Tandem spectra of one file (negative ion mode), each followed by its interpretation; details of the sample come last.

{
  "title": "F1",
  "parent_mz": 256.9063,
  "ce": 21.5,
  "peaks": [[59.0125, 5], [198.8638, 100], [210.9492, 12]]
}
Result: Reads as inorganic or metal-containing ion. A better scan would help confirm this. Eluted at 2.5 min.

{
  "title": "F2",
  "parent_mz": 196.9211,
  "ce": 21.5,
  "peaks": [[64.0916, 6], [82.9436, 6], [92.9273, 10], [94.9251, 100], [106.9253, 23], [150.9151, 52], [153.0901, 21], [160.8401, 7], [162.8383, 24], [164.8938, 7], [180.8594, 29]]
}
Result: Reads as inorganic or metal-containing ion. Eluted at 2.5 min.

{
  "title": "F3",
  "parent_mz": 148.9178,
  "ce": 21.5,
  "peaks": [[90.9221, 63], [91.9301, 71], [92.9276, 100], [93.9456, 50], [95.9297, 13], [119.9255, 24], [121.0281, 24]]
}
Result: Reads as inorganic or metal-containing ion. Eluted at 2.5 min.

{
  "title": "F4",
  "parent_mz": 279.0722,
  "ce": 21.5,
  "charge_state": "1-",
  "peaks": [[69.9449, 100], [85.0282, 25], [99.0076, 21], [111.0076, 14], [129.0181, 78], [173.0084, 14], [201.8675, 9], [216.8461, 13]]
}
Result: Best ion formula, uncertain: C10H15O9-. Eluted at 2.5 min.

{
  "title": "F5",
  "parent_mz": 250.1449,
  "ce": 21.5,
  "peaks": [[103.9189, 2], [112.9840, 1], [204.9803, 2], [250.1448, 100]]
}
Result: Reads as inorganic or metal-containing ion. A better scan would help confirm this. Eluted at 2.5 min.

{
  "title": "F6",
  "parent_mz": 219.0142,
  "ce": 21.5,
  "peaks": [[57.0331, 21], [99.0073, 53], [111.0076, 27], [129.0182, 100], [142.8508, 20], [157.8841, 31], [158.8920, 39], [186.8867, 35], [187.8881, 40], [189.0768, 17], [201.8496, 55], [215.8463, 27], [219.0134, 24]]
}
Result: Best ion formula, uncertain: C7H7O8-. Eluted at 2.5 min.

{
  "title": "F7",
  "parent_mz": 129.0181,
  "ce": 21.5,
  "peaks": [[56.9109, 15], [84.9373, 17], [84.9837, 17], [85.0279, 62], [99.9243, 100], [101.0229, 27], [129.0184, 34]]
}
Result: Reads as inorganic or metal-containing ion. The spectrum may be mixed. Eluted at 2.5 min.

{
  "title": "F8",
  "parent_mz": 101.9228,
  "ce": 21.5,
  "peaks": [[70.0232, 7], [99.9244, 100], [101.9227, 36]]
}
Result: Reads as inorganic or metal-containing ion. The spectrum may be mixed. Eluted at 2.5 min.

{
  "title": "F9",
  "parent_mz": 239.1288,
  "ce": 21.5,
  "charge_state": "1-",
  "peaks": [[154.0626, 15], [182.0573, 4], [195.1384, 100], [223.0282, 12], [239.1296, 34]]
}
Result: C13H19O4-; most likely C13H20O4 as [M-H]-. No structure assigned. A better scan would help confirm this. Eluted at 2.5 min.
Peak formulas, by exact mass: 154.0626: C8H10O3-•; 195.1384: C12H19O2- (CO2 lost); 239.1296: C13H19O4- precursor

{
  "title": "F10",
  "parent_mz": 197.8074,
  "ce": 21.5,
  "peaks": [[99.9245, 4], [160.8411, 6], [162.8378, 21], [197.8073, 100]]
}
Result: Reads as inorganic or metal-containing ion. The spectrum may be mixed. Eluted at 2.6 min.

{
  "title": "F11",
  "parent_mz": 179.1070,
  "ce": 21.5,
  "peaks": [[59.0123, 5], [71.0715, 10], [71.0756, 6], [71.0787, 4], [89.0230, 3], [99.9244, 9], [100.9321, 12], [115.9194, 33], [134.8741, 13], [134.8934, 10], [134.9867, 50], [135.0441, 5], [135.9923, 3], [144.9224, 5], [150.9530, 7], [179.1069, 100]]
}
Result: Reads as inorganic or metal-containing ion. The spectrum may be mixed. Eluted at 2.6 min.

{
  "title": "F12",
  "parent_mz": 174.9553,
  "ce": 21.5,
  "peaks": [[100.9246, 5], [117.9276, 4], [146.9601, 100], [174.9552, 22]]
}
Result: Reads as inorganic or metal-containing ion. Eluted at 2.6 min.

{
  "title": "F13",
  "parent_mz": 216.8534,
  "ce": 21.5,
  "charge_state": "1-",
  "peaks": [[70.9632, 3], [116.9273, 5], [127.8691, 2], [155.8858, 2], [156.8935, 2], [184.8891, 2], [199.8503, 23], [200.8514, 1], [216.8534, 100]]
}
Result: Reads as inorganic or metal-containing ion. Eluted at 2.6 min.

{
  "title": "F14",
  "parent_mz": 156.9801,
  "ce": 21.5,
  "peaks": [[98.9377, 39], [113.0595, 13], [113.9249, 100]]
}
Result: Reads as inorganic or metal-containing ion. Eluted at 2.6 min.

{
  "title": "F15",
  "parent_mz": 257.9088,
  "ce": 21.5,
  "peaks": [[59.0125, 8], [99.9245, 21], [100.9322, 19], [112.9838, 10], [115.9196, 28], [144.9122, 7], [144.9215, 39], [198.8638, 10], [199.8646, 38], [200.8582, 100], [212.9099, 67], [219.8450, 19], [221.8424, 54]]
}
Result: Reads as inorganic or metal-containing ion. Eluted at 2.6 min.

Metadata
Organism: Solanum lycopersicum
MS platform: Thermo Q Exactive Plus Orbitrap
Study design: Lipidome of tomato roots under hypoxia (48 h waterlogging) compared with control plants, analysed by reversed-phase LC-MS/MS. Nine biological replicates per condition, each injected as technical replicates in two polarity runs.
Method: C30 reversed phase, negative mode
Extract: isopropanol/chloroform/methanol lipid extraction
Strain: Moneymaker
Material: roots
Treatment: control (no waterlogging)
Project: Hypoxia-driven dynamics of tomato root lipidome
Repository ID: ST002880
